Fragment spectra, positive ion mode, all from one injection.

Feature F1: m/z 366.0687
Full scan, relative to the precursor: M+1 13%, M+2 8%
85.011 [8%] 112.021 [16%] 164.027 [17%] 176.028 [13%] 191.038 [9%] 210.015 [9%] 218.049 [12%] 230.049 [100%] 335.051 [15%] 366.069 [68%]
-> Ion formula probably C14H16N5O3S2+. This ion alone may not settle the call. RT = 5.8 min Collision energy 35.

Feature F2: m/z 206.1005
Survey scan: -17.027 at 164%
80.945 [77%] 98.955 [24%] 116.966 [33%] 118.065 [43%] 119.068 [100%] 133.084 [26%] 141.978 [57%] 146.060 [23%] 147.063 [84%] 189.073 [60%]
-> Composition C11H13N2O2+; not identified further. What was isolated is the M+1 isotope of that ion. RT = 5.8 min Collision energy 35.

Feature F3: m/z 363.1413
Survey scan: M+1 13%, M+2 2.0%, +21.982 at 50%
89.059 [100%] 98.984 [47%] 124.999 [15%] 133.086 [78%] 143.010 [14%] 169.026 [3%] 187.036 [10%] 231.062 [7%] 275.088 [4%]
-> Tentatively bis[2-[2-(2-hydroxyethoxy)ethoxy]ethyl] hydrogen phosphate, O=P(O)(OCCOCCOCCO)OCCOCCOCCO or a related isomer (C12H27O10P, [M+H]+). Likely class: Organic phosphoric acids and derivatives. (p = 0.52). RT = 5.9 min Collision energy 35.
Annotated peaks: 89.059 C4H9O2+; 98.984 H4O4P+; 124.999 C2H6O4P+; 133.086 C6H13O3+; 143.010 C2H8O5P+; 187.036 C4H12O6P+ loss of C8H16O4; 231.062 C6H16O7P+ loss of C6H12O3; 275.088 C8H20O8P+ loss of C4H8O2
Possible structures for C12H27O10P [M+H]+ (probability): bis[2-[2-(2-hydroxyethoxy)ethoxy]ethyl] hydrogen phosphate, O=P(O)(OCCOCCOCCO)OCCOCCOCCO 0.21; hexaethylene glycol monophosphate, O=P(O)(O)OCCOCCOCCOCCOCCOCCO 0.15; tris[2-(2-hydroxyethoxy)ethyl] phosphate, O=P(OCCOCCO)(OCCOCCO)OCCOCCO 0.14; none of these 0.50

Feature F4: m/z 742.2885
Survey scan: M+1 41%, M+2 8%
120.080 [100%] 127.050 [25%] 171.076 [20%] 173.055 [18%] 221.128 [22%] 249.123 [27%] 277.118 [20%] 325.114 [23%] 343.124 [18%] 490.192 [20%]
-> By mass alone: 173.055 C6H9N2O4+, 171.076 C7H11N2O3+, 127.050 C5H7N2O2+, 120.080 C8H10N+. No formula scored well. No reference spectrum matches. RT = 5.9 min Collision energy 35.

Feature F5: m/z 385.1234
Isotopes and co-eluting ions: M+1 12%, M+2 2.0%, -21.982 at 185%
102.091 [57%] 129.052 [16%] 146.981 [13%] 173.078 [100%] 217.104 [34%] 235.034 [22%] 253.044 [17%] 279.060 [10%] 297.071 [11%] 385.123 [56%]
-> Tentatively hexaethylene glycol monophosphate, O=P(O)(O)OCCOCCOCCOCCOCCOCCO or a related isomer (C12H27O10P, [M+Na]+). Likely class: Organic phosphoric acids and derivatives. (p = 0.51). RT = 5.9 min Collision energy 35.
Annotated peaks: 129.052 C4H10NaO3+; 146.981 C2H5NaO4P+; 173.078 C6H14NaO4+; 217.104 C8H18NaO5+ loss of C4H9O5P; 235.034 C6H13NaO6P+ loss of C6H14O4; 253.044 C6H15NaO7P+ loss of C6H12O3; 279.060 C8H17NaO7P+ loss of C4H10O3; 297.071 C8H19NaO8P+ loss of C4H8O2; 385.123 C12H27NaO10P+ (precursor)
Possible structures for C12H27O10P [M+Na]+ (probability): bis[2-[2-(2-hydroxyethoxy)ethoxy]ethyl] hydrogen phosphate, O=P(O)(OCCOCCOCCO)OCCOCCOCCO 0.30; tris[2-(2-hydroxyethoxy)ethyl] phosphate, O=P(OCCOCCO)(OCCOCCO)OCCOCCO 0.04; hexaethylene glycol monophosphate, O=P(O)(O)OCCOCCOCCOCCOCCOCCO 0.03; none of these 0.63

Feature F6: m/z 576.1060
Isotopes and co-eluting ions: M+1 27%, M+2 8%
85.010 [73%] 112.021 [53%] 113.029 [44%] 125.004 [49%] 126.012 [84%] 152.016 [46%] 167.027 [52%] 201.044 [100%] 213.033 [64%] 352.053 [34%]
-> Ion C20H26N5O11S2+, likely [M+H]+ of C20H25N5O11S2; structure open. (p = 0.89). RT = 5.9 min Collision energy 35.
Annotated peaks: 85.010 C4H5S+; 112.021 C5H6NS+; 125.004 C4H3N3S+•; 126.012 C4H4N3S+; 152.016 C7H6NOS+; 167.027 C7H7N2OS+; 352.053 C13H14N5O3S2+

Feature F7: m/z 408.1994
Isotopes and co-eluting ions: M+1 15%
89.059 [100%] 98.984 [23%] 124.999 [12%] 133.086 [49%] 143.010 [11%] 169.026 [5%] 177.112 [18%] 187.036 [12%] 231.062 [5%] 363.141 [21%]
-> Losses from the precursor: C2H7N to 363.141. By mass alone: 133.086 C6H13O3+, 89.059 C4H9O2+. Candidate ion formulas, none certain: C19H31NNaO7+ (score 0.22, explains 81%). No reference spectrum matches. RT = 5.9 min Collision energy 35.

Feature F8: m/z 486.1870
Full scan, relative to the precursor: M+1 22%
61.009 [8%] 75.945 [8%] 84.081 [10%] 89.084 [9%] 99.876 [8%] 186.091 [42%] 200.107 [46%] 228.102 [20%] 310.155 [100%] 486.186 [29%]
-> Ion C24H28N3O8+, likely [M+H]+ of C24H27N3O8; structure open. Likely class: Indoles and derivatives. (p = 0.87). RT = 5.9 min Collision energy 35.
Annotated peaks: 84.081 C5H10N+; 186.091 C12H12NO+; 200.107 C13H14NO+; 228.102 C14H14NO2+; 310.155 C18H20N3O2+ loss of C6H8O6; 486.186 C24H28N3O8+ (precursor)
Possible structures for C24H27N3O8 [M+H]+ (probability): Cc1nccn1CC1CCc2c(c3cccc(OC4OC(C(=O)O)C(O)C(O)C4O)c3n2C)C1=O 0.58; none of these 0.42

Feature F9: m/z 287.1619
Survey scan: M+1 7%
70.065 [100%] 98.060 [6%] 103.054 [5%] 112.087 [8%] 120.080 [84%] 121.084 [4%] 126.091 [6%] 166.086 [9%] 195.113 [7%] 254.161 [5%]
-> By mass alone: 126.091 C7H12NO+, 120.080 C8H10N+, 112.087 C5H10N3+, 103.054 C8H7+, 98.060 C5H8NO+, 70.065 C4H8N+. No formula scored well. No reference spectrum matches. RT = 6.0 min Collision energy 35.

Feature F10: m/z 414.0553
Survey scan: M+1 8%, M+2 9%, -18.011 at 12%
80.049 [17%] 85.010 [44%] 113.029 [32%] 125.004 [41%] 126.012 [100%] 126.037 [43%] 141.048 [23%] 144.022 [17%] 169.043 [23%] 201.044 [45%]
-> Ion formula probably C14H16N5O6S2+. (p = 0.69). RT = 6.0 min Collision energy 35.
Annotated peaks: 80.049 C5H6N+; 85.010 C4H5S+; 125.004 C4H3N3S+•; 126.012 C4H4N3S+; 126.037 C6H8NS+; 141.048 C6H9N2S+; 144.022 C4H6N3OS+; 169.043 C7H9N2OS+

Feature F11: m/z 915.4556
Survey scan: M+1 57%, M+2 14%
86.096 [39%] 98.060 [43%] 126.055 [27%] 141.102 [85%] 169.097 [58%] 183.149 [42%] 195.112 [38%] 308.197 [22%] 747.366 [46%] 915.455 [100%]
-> By mass alone: 169.097 C8H13N2O2+, 141.102 C7H13N2O+, 126.055 C6H8NO2+, 98.060 C5H8NO+, 86.096 C5H12N+. No formula scored well. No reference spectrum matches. RT = 6.3 min Collision energy 35.

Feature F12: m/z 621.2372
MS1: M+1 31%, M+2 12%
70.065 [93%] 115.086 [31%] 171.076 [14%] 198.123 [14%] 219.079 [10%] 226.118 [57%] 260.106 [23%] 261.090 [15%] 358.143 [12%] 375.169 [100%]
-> Ion formula probably C24H41N6O9S2+. (p = 0.61). RT = 6.4 min Collision energy 35.
Annotated peaks: 70.065 C4H8N+; 115.086 C5H11N2O+; 171.076 C7H11N2O3+; 198.123 C9H16N3O2+; 226.118 C10H16N3O3+
Possible structures for C24H40N6O9S2 [M+H]+ (probability): CSCCC(NC(=O)C1CCCN1C(=O)C(CCSC)NC(=O)C(N)CC(=O)O)C(=O)NC(CCC(N)=O)C(=O)O (in silico) 0.12; none of these 0.88

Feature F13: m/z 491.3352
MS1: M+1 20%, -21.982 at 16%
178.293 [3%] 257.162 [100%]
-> Ion C28H44N4NaO2+, likely [2M+Na]+ of C14H22N2O; structure open. This ion alone may not settle the call. (p = 0.92). RT = 6.4 min Collision energy 35.
Annotated peaks: 257.162 C14H22N2NaO+

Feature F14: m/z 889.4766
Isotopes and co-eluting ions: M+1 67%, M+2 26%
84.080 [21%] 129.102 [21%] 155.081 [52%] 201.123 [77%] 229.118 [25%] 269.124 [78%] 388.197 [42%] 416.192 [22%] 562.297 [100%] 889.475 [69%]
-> By mass alone: 155.081 C7H11N2O2+, 129.102 C6H13N2O+, 84.080 C5H10N+. No formula scored well. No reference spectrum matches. RT = 6.4 min Collision energy 35.

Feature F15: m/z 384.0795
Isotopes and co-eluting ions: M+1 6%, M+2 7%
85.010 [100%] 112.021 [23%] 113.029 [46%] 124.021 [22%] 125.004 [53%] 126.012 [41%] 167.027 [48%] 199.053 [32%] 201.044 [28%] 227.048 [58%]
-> Ion C14H18N5O4S2+, likely [M+H]+ of C14H17N5O4S2; structure open. (p = 0.88). RT = 6.4 min Collision energy 35.
Annotated peaks: 85.010 C4H5S+; 112.021 C5H6NS+; 124.021 C6H6NS+; 125.004 C4H3N3S+•; 126.012 C4H4N3S+; 167.027 C7H7N2OS+; 199.053 C8H11N2O2S+ loss of C6H7N3O2S; 227.048 C9H11N2O3S+ loss of C5H7N3OS
Possible structures for C14H17N5O4S2 [M+H]+ (probability): COCC1=CSC2C(NC(=O)C(=NOC)c3csc(N)n3)C(=O)N2C1 (in silico) 0.11; none of these 0.89

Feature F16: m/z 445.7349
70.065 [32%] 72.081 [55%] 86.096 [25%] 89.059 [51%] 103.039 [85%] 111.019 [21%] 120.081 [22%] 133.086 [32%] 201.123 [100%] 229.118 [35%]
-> By mass alone: 133.086 C6H13O3+, 120.081 C8H10N+, 111.019 C4H3N2O2+, 103.039 C4H7O3+, 89.059 C4H9O2+, 86.096 C5H12N+, 72.081 C4H10N+, 70.065 C4H8N+. No formula scored well. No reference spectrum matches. The spectrum may be mixed. RT = 6.6 min Collision energy 35.

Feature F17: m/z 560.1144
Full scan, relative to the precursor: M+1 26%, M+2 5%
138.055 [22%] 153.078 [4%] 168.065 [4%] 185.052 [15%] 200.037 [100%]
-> Ion formula probably C22H24F2N3O10S+. (p = 0.75). RT = 6.6 min Collision energy 35.
Annotated peaks: 138.055 C7H8NO2+; 185.052 C8H7F2N2O+

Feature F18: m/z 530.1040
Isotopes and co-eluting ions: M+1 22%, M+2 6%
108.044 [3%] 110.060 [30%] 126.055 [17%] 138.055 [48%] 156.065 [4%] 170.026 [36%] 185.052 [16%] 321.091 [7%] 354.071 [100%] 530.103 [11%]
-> Losses from the precursor: C6H8O6 to 354.071. By mass alone: 138.055 C7H8NO2+, 126.055 C6H8NO2+, 110.060 C6H8NO+. No formula scored well. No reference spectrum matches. RT = 6.8 min Collision energy 35.

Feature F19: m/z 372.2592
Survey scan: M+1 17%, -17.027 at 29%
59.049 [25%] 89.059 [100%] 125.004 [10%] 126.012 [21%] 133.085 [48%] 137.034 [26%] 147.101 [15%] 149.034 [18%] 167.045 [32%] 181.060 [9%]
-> Ion C16H38NO8+, likely [M+NH4]+ of C16H34O8; structure open. Likely class: Organooxygen compounds. This scan alone may not settle the call. (p = 0.93). RT = 6.8 min Collision energy 35.
Annotated peaks: 59.049 C3H7O+; 89.059 C4H9O2+; 133.085 C6H13O3+; 147.101 C7H15O3+
Possible structures for C16H34O8 [M+NH4]+ (probability): COCCOCCOCCOCCOCCOCCOCCOC 0.07; CC(O)COC(C)COCCOCCOCCOCCOCCO (in silico) 0.05; OCCCOCCOCCOCCOCCOCCOCCCO 0.03; none of these 0.85

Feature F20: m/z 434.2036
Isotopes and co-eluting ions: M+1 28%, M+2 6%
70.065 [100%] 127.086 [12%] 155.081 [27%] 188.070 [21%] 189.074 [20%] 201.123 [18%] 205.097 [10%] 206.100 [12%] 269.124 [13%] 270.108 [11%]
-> Ion formula probably C20H28N5O6+. (p = 0.60). RT = 6.9 min Collision energy 35.
Annotated peaks: 70.065 C4H8N+; 127.086 C6H11N2O+; 155.081 C7H11N2O2+; 188.070 C11H10NO2+; 201.123 C9H17N2O3+; 205.097 C11H13N2O2+; 269.124 C11H17N4O4+ loss of C9H11NO2; 270.108 C11H16N3O5+ loss of C9H12N2O

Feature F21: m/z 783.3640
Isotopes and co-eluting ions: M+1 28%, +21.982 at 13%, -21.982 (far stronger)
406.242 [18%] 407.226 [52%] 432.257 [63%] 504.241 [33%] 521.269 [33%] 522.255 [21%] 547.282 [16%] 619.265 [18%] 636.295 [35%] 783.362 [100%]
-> Ion formula probably C35H52N8NaO11+. This ion alone may not settle the call. (p = 0.73). RT = 6.9 min Collision energy 35.
Annotated peaks: 636.295 C26H43N7NaO10+ loss of C9H9NO; 783.362 C35H52N8NaO11+ (precursor)

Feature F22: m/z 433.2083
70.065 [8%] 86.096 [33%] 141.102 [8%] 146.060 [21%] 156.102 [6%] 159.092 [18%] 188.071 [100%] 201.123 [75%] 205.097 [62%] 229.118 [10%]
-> Tentatively CCC(C)C(N)C(=O)NC(CC(=O)O)C(=O)NC(Cc1c[nH]c2ccccc12)C(=O)O or a related isomer (C21H28N4O6, [M+H]+). Likely class: Polypeptides. (p = 0.62). RT = 6.9 min Collision energy 35.
Annotated peaks: 70.065 C4H8N+; 86.096 C5H12N+; 141.102 C7H13N2O+; 146.060 C9H8NO+; 156.102 C8H14NO2+; 159.092 C10H11N2+; 188.071 C11H10NO2+; 201.123 C9H17N2O3+; 205.097 C11H13N2O2+; 229.118 C10H17N2O4+
Possible structures for C21H28N4O6 [M+H]+ (probability): CCC(C)C(N)C(=O)NC(CC(=O)O)C(=O)NC(Cc1c[nH]c2ccccc12)C(=O)O 0.62; none of these 0.38

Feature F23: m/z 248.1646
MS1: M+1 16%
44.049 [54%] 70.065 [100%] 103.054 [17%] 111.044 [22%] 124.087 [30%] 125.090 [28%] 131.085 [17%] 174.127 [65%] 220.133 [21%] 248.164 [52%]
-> Likely Meperidine, CCOC(=O)C1(c2ccccc2)CCN(C)CC1 (C15H21NO2, [M+H]+). Likely class: Piperidines. (p = 0.89). RT = 6.9 min Collision energy 35.
Annotated peaks: 44.049 C2H6N+; 70.065 C4H8N+ loss of C11H14O2; 103.054 C8H7+ loss of C7H15NO2; 111.044 C6H7O2+ loss of C9H15N; 131.085 C10H11+ loss of C5H11NO2; 174.127 C12H16N+ (*C1(c2ccccc2)CCN(C)CC1); 220.133 C13H18NO2+ loss of C2H4; 248.164 C15H22NO2+ (precursor)
Possible structures (probability): Meperidine, CCOC(=O)C1(c2ccccc2)CCN(C)CC1 as [M+H]+ 0.89; 1-ethyl-1-methyl-4-phenylpiperidin-1-ium-4-carboxylic acid, CC[N+]1(C)CCC(C(=O)O)(c2ccccc2)CC1 as [M+H]+ 0.05; none of these 0.06

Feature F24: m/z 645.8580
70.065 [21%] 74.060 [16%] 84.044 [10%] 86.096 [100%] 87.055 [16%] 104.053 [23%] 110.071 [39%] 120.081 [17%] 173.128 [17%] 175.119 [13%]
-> By mass alone: 173.128 C8H17N2O2+, 120.081 C8H10N+, 110.071 C5H8N3+, 87.055 C3H7N2O+, 86.096 C5H12N+, 84.044 C4H6NO+, 74.060 C3H8NO+, 70.065 C4H8N+. No formula scored well. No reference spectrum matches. The spectrum may be mixed. RT = 7.2 min Collision energy 35.

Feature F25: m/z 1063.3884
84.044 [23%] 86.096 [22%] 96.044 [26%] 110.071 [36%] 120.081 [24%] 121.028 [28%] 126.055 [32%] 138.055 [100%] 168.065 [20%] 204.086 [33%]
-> By mass alone: 168.065 C8H10NO3+, 138.055 C7H8NO2+, 126.055 C6H8NO2+, 120.081 C8H10N+, 110.071 C5H8N3+, 96.044 C5H6NO+, 86.096 C5H12N+, 84.044 C4H6NO+. No formula scored well. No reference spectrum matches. RT = 7.4 min Collision energy 35.

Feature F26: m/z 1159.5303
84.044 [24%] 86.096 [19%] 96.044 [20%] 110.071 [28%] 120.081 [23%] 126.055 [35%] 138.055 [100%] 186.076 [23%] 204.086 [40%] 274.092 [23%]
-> By mass alone: 138.055 C7H8NO2+, 126.055 C6H8NO2+, 120.081 C8H10N+, 110.071 C5H8N3+, 96.044 C5H6NO+, 86.096 C5H12N+, 84.044 C4H6NO+. No formula scored well. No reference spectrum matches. RT = 7.4 min Collision energy 35.

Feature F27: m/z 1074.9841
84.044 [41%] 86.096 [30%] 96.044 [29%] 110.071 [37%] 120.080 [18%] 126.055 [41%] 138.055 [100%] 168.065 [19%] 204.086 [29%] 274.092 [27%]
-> By mass alone: 168.065 C8H10NO3+, 138.055 C7H8NO2+, 126.055 C6H8NO2+, 120.080 C8H10N+, 110.071 C5H8N3+, 96.044 C5H6NO+, 86.096 C5H12N+, 84.044 C4H6NO+. No formula scored well. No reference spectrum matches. RT = 7.4 min Collision energy 35.

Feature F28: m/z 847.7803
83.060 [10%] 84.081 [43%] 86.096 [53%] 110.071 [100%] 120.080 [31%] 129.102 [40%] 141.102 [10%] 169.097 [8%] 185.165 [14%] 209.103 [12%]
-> By mass alone: 169.097 C8H13N2O2+, 141.102 C7H13N2O+, 129.102 C6H13N2O+, 120.080 C8H10N+, 110.071 C5H8N3+, 86.096 C5H12N+, 84.081 C5H10N+, 83.060 C4H7N2+. No formula scored well. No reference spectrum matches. RT = 7.4 min Collision energy 35.

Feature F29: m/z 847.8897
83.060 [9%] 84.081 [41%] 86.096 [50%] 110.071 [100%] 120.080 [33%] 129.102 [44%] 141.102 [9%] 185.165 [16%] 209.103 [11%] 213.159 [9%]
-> By mass alone: 141.102 C7H13N2O+, 129.102 C6H13N2O+, 120.080 C8H10N+, 110.071 C5H8N3+, 86.096 C5H12N+, 84.081 C5H10N+, 83.060 C4H7N2+. No formula scored well. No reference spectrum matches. The spectrum may be mixed. RT = 7.4 min Collision energy 35.

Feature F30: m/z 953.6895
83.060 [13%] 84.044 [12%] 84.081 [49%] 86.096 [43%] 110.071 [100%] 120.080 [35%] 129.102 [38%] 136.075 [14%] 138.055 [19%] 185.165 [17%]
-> By mass alone: 138.055 C7H8NO2+, 136.075 C8H10NO+, 129.102 C6H13N2O+, 120.080 C8H10N+, 110.071 C5H8N3+, 86.096 C5H12N+, 84.081 C5H10N+, 84.044 C4H6NO+, 83.060 C4H7N2+. No formula scored well. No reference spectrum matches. RT = 7.4 min Collision energy 35.

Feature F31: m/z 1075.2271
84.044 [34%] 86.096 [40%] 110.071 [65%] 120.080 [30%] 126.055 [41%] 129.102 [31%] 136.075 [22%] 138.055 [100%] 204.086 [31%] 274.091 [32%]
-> By mass alone: 138.055 C7H8NO2+, 136.075 C8H10NO+, 129.102 C6H13N2O+, 126.055 C6H8NO2+, 120.080 C8H10N+, 110.071 C5H8N3+, 86.096 C5H12N+, 84.044 C4H6NO+. No formula scored well. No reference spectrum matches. RT = 7.4 min Collision energy 35.

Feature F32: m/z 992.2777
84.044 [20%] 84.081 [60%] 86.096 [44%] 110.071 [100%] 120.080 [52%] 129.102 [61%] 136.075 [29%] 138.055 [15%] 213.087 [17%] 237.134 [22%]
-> By mass alone: 138.055 C7H8NO2+, 136.075 C8H10NO+, 129.102 C6H13N2O+, 120.080 C8H10N+, 110.071 C5H8N3+, 86.096 C5H12N+, 84.081 C5H10N+, 84.044 C4H6NO+. No formula scored well. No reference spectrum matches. RT = 7.4 min Collision energy 35.

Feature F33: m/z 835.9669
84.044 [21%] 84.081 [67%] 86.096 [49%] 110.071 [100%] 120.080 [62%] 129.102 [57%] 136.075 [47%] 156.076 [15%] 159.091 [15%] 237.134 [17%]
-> By mass alone: 159.091 C10H11N2+, 156.076 C6H10N3O2+, 136.075 C8H10NO+, 129.102 C6H13N2O+, 120.080 C8H10N+, 110.071 C5H8N3+, 86.096 C5H12N+, 84.081 C5H10N+, 84.044 C4H6NO+. No formula scored well. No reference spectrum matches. The spectrum may be mixed. RT = 7.4 min Collision energy 35.

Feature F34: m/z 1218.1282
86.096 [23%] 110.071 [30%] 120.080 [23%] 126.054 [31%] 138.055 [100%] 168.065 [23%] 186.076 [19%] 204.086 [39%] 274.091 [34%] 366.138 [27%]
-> By mass alone: 168.065 C8H10NO3+, 138.055 C7H8NO2+, 126.054 C6H8NO2+, 120.080 C8H10N+, 110.071 C5H8N3+, 86.096 C5H12N+. No formula scored well. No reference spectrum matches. RT = 7.4 min Collision energy 35.

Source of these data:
Organism or sample type: Homo sapiens
MS platform: Thermo Orbitrap Fusion Lumos Tribrid
Study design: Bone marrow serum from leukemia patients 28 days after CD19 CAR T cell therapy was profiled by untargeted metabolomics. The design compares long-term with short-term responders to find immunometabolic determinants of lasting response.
Sample metadata: treatment: CD19 CAR T cell therapy; time: day 28 after CAR T infusion; clinical group: leukemia, short-term responder to CD19 CAR T therapy; method: reversed-phase positive; material: bone marrow serum
Project: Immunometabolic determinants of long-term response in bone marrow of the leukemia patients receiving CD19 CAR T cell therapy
